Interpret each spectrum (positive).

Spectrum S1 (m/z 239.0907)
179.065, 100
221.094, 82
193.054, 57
Ion formula probably C12H15O5+. A better scan would help confirm this. Some main peaks are unassigned, so the spectrum may be mixed. Observed at 622 s.

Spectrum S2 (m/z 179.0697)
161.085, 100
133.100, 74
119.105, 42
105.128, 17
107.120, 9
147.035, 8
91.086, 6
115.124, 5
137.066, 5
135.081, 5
Ion formula probably C10H11O3+. A better scan would help confirm this. Some main peaks are unassigned, so the spectrum may be mixed. Observed at 620 s.

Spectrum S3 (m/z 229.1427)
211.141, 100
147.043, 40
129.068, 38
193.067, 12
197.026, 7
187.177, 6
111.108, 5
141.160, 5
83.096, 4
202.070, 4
Ion formula probably C12H21O4+. A better scan would help confirm this. Some main peaks are unassigned, so the spectrum may be mixed. Observed at 614 s.

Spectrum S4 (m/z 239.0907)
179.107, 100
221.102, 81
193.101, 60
Ion formula probably C12H15O5+. A better scan would help confirm this. Some main peaks are unassigned, so the spectrum may be mixed. Observed at 618 s.

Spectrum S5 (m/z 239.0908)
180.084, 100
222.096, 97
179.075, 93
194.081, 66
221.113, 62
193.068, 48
Ion formula probably C12H15O5+. A better scan would help confirm this. Some main peaks are unassigned, so the spectrum may be mixed. Observed at 618 s.

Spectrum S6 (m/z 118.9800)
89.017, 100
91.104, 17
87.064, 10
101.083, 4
Reads as inorganic or metal-containing ion. A better scan would help confirm this. Observed at 616 s.

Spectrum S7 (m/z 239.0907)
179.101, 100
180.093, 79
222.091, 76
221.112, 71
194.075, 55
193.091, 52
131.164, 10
Ion formula probably C12H15O5+. A better scan would help confirm this. Some main peaks are unassigned, so the spectrum may be mixed. Observed at 619 s.

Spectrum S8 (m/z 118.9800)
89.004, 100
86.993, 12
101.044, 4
Reads as inorganic or metal-containing ion. A better scan would help confirm this. Observed at 621 s.

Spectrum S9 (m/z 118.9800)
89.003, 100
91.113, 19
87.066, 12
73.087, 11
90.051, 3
Reads as inorganic or metal-containing ion. A better scan would help confirm this. Observed at 617 s.

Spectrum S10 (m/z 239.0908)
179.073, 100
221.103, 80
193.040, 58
Ion formula probably C12H15O5+. A better scan would help confirm this. Some main peaks are unassigned, so the spectrum may be mixed. Observed at 619 s.

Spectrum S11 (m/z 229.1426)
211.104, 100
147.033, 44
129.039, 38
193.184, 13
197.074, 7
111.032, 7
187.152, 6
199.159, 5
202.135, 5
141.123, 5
Ion formula probably C12H21O4+. A better scan would help confirm this. Some main peaks are unassigned, so the spectrum may be mixed. Observed at 615 s.

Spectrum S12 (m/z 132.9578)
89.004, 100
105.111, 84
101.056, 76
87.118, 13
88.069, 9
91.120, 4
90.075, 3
Reads as inorganic or metal-containing ion. A better scan would help confirm this. Observed at 621 s.

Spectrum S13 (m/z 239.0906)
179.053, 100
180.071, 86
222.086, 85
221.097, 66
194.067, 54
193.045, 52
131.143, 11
Ion formula probably C12H15O5+. A better scan would help confirm this. Some main peaks are unassigned, so the spectrum may be mixed. Observed at 617 s.

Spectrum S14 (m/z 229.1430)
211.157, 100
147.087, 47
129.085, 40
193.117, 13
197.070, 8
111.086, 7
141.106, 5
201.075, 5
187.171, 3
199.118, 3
Ion formula probably C12H21O4+. A better scan would help confirm this. Some main peaks are unassigned, so the spectrum may be mixed. Observed at 623 s.

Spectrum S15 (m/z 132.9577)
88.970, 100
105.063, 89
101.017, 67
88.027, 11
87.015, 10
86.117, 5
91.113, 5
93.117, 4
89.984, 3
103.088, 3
Reads as inorganic or metal-containing ion. A better scan would help confirm this. Observed at 617 s.

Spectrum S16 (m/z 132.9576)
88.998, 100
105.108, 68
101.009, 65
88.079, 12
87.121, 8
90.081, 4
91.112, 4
Reads as inorganic or metal-containing ion. A better scan would help confirm this. Observed at 615 s.

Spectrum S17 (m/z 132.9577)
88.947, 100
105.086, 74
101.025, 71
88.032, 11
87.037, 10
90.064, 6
Reads as inorganic or metal-containing ion. A better scan would help confirm this. Observed at 623 s.

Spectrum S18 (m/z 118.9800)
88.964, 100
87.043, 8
Reads as inorganic or metal-containing ion. A better scan would help confirm this. Observed at 615 s.

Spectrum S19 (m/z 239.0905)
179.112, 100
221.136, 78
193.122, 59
Ion formula probably C12H15O5+. A better scan would help confirm this. Some main peaks are unassigned, so the spectrum may be mixed. Observed at 623 s.

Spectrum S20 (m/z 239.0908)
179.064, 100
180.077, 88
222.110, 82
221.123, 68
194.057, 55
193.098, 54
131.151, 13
Ion formula probably C12H15O5+. A better scan would help confirm this. Some main peaks are unassigned, so the spectrum may be mixed. Observed at 619 s.

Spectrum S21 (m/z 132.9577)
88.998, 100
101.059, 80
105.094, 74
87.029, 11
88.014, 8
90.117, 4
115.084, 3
Reads as inorganic or metal-containing ion. A better scan would help confirm this. Observed at 616 s.

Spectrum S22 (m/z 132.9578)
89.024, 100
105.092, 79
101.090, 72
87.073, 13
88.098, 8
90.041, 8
Reads as inorganic or metal-containing ion. A better scan would help confirm this. Observed at 618 s.

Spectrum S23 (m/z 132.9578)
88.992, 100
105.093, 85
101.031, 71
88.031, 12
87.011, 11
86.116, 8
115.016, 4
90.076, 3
Reads as inorganic or metal-containing ion. A better scan would help confirm this. Observed at 619 s.

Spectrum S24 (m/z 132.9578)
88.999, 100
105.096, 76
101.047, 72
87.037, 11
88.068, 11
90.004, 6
Reads as inorganic or metal-containing ion. A better scan would help confirm this. Observed at 621 s.

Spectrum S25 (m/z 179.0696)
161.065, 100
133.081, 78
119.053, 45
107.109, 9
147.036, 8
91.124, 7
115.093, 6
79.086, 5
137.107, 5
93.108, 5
Ion formula probably C10H11O3+. A better scan would help confirm this. Some main peaks are unassigned, so the spectrum may be mixed. Observed at 618 s.

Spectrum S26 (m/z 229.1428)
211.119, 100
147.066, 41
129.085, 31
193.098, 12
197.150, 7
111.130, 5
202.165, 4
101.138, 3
The ion is C12H21O4+. A better scan would help confirm this. Some main peaks are unassigned, so the spectrum may be mixed. Observed at 616 s.

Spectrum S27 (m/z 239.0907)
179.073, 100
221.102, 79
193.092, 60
Ion formula probably C12H15O5+. A better scan would help confirm this. Some main peaks are unassigned, so the spectrum may be mixed. Observed at 620 s.

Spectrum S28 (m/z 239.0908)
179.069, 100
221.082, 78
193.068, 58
Ion formula probably C12H15O5+. Observed at 621 s.
Annotated peaks: 221.082 = C12H13O4+ (H2O lost); 179.069 = C10H11O3+ (C2H4O2 lost)

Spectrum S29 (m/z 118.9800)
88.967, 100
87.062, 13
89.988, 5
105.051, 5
Reads as inorganic or metal-containing ion. A better scan would help confirm this. Observed at 622 s.

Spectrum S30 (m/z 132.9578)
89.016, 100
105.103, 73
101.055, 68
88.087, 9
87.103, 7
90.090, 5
Reads as inorganic or metal-containing ion. A better scan would help confirm this. Observed at 622 s.

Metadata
Species: Homo sapiens
MS platform: LTQ Orbitrap Velos (Thermo Scientific)
This injection: material: maternal plasma
Study: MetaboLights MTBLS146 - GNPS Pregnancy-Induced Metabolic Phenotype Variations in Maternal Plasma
Tags: Homo sapiens
